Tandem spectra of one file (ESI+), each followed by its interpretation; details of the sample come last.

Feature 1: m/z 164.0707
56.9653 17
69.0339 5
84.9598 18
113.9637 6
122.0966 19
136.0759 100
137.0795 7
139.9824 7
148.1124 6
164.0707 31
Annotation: Neutral losses: CO to 136.0759. Main product ions: 136.0759 C8H10NO+, 69.0339 C4H5O+. Likely formula C9H9NO2 ([M+H]+, ion C9H10NO2+). (p = 0.82). It comes off at 63 s.

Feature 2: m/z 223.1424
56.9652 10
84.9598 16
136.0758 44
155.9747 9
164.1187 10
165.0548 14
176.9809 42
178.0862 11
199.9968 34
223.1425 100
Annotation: Tentative composition C10H20N2NaO2+. This ion alone may not settle the call. It comes off at 65 s.

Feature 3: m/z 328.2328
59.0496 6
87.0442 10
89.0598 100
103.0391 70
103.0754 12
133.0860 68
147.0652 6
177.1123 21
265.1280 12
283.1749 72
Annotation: Neutral losses: C2H7N to 283.1749. Likely formula C14H30O7 ([M+NH4]+, ion C14H34NO7+). Class: Organooxygen compounds. (p = 0.89). It comes off at 65 s.
Ranked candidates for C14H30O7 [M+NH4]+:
  CCOCCOCCOCCOCCOCCOCCO (0.38)
  CCC(O)COCCOCCOCCOCCOCCO (0.04)
  none of these (0.58)

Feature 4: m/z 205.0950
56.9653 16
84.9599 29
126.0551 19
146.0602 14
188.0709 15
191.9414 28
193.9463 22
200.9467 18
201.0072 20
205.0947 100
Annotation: Fragments with one fitting formula: 126.0551 C6H8NO2+. It comes off at 76 s.

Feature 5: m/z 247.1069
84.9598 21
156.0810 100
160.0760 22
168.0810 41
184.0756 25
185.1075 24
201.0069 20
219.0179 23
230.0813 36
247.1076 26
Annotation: Neutral losses: NH3 to 230.0813. Tentative composition C13H15N2O3+. This scan alone may not settle the call. (p = 0.66). It comes off at 75 s.
Ranked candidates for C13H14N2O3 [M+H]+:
  O=C(O)C1Cc2c([nH]c3ccccc23)C(CO)N1 (0.27)
  none of these (0.73)

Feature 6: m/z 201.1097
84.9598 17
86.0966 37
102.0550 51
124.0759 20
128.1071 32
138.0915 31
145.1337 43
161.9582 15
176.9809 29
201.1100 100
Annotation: Fragments with one fitting formula: 128.1071 C7H14NO+, 124.0759 C7H10NO+. It comes off at 67 s.

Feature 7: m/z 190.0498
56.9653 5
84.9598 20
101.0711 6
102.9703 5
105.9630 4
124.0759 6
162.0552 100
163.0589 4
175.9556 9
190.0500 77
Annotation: Neutral losses: CO to 162.0552. Likely Kynurenic acid, O=C(O)c1cc(=O)c2ccccc2[nH]1 (C10H7NO3, [M+H]+). Class: Quinolines and derivatives. (p = 0.70). It comes off at 70 s.
Ranked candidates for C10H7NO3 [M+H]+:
  Kynurenic acid, O=C(O)c1cc(=O)c2ccccc2[nH]1 (0.70)
  8-hydroxy-2-quinolinecarboxylic acid, O=C(O)c1ccc2cccc(O)c2n1 (0.04)
  none of these (0.26)

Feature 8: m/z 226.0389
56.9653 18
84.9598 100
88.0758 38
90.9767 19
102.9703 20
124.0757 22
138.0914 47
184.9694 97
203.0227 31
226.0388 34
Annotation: Reads as metal adduct ion. This scan alone may not settle the call. (p = 0.74). It comes off at 75 s.

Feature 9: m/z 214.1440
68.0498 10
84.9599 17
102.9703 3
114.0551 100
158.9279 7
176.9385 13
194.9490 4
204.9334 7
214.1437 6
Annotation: Peaks explained: 114.0551 C5H8NO2+, 68.0498 C4H6N+. Likely formula C11H19NO3 ([M+H]+, ion C11H20NO3+). (p = 0.90). It comes off at 65 s.

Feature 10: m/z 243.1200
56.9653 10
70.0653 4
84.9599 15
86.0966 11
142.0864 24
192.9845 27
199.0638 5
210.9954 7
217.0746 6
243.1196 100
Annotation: Fragments with one fitting formula: 86.0966 C5H12N+, 70.0653 C4H8N+. It comes off at 84 s.

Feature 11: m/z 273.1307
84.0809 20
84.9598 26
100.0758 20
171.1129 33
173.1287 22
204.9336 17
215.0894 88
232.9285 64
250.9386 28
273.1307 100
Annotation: Fragments with one fitting formula: 171.1129 C8H15N2O2+, 100.0758 C5H10NO+, 84.0809 C5H10N+. It comes off at 63 s.

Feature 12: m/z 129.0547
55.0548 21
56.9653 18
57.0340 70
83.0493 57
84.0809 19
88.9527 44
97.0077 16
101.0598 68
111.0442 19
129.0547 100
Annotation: Neutral losses: H2O to 111.0442, CO to 101.0598, CH2O2 to 83.0493, C2H2O3 to 55.0548. Fragments with one fitting formula: 101.0598 C5H9O2+, 83.0493 C5H7O+, 57.0340 C3H5O+. It comes off at 69 s.

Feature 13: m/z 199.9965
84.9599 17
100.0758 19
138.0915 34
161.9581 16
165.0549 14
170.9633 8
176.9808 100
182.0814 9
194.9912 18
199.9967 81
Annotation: Probably not a sample metabolite as such: iron adduct ion, FeC2H9N4O2Na+. (p = 0.93). It comes off at 79 s.

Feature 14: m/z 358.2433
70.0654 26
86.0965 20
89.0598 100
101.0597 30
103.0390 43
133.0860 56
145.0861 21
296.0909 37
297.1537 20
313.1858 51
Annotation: Neutral losses: C2H7N to 313.1858. Main product ions: 313.1858 C13H29O8+, 103.0390 C4H7O3+, 89.0598 C4H9O2+. Tentative composition C15H36NO8+. (p = 0.79). It comes off at 66 s.

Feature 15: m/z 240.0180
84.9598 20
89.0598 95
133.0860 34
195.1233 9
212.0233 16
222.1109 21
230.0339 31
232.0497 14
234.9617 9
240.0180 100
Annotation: Neutral losses: CO to 212.0233. Fragments with one fitting formula: 89.0598 C4H9O2+. It comes off at 68 s.

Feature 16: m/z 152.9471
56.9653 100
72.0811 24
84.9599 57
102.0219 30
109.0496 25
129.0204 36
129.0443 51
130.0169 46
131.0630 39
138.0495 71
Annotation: Not annotated. It comes off at 80 s.

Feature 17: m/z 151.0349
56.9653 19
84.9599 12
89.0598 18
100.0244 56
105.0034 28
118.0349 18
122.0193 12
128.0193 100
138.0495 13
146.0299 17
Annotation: Probably not a sample metabolite as such: magnesium adduct ion, MgC5H7N2O2+. This scan alone may not settle the call. (p = 0.77). It comes off at 83 s.

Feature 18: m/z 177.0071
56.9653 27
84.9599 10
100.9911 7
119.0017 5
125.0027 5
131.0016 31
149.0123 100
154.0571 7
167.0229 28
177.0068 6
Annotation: Reads as metal adduct ion. (p = 0.85). It comes off at 71 s.

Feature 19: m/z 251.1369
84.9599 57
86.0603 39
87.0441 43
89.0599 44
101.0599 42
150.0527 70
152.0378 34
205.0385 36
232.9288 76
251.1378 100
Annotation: Tentative composition C11H20N2NaO3+. This scan alone may not settle the call. It comes off at 63 s.

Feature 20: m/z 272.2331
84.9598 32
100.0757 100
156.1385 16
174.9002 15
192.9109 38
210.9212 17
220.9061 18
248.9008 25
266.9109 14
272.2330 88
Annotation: Composition C14H30N3O2+; not identified further. This scan alone may not settle the call. It comes off at 78 s.

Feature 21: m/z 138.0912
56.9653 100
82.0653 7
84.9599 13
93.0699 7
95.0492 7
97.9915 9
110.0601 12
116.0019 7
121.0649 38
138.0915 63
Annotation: Neutral losses: NH3 to 121.0649, C2H4 to 110.0601. Assigned ions: 121.0649 C8H9O+, 110.0601 C6H8NO+, 82.0653 C5H8N+. Likely formula C8H11NO ([M+H]+, ion C8H12NO+). It comes off at 76 s.

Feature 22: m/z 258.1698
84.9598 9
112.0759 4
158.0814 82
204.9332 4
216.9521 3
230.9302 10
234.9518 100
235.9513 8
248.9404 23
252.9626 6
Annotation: Tentative composition C13H24NO4+. Much of the strong signal is not assigned to this ion. It comes off at 76 s.

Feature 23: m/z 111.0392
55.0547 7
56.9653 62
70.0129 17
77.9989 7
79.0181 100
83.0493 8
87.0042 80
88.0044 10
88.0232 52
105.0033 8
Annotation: No annotation. It comes off at 76 s.

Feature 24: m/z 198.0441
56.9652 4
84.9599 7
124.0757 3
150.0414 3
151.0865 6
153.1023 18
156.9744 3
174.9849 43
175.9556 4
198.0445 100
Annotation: Probably not a sample metabolite as such: calcium adduct ion, CaC7H12NO3+. (p = 0.57). It comes off at 71 s.

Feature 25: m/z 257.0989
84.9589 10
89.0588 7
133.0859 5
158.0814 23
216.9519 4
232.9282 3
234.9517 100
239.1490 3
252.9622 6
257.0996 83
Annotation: Tentative composition C10H18NaO6+. This ion alone may not settle the call. Much of the strong signal is not assigned to this ion. It comes off at 81 s.

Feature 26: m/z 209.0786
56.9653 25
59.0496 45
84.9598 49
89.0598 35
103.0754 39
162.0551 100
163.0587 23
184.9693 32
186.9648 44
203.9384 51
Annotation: Tentative composition C9H14NaO4+. The call may need more than this one scan. Much of the strong signal is not assigned to this ion. It comes off at 72 s.

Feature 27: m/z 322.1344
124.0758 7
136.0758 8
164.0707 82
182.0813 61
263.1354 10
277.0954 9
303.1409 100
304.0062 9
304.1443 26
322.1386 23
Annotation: Unassigned. It comes off at 72 s.

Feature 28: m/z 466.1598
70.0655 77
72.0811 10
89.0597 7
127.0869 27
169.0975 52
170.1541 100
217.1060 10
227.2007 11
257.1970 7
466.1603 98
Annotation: Fragments with one fitting formula: 170.1541 C10H20NO+, 169.0975 C8H13N2O2+, 70.0655 C4H8N+. It comes off at 83 s.

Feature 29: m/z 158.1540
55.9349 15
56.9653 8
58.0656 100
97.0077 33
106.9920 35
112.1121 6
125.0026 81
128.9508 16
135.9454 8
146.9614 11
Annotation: Main product ions: 112.1121 C7H14N+, 58.0656 C3H8N+. Tentatively 2,2,6,6-Tetramethyl-4-piperidinol, CC1(C)CC(O)CC(C)(C)N1 (C9H19NO, [M+H]+). Much of the strong signal is not assigned to this ion. It comes off at 67 s.

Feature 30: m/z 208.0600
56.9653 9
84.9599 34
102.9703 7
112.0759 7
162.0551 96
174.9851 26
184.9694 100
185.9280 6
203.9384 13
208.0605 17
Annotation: Probably not a sample metabolite as such: calcium adduct ion, CaC4H14N3O4+. (p = 0.60). It comes off at 73 s.

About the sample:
Species: Homo sapiens
Mass spectrometer: Q Exactive
Study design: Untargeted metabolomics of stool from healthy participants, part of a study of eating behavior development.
Sample metadata: clinical group: healthy; method: C18 RP-UHPLC, Q Exactive, positive mode; extract: ethanol-water (9:1); material: stool
Dataset: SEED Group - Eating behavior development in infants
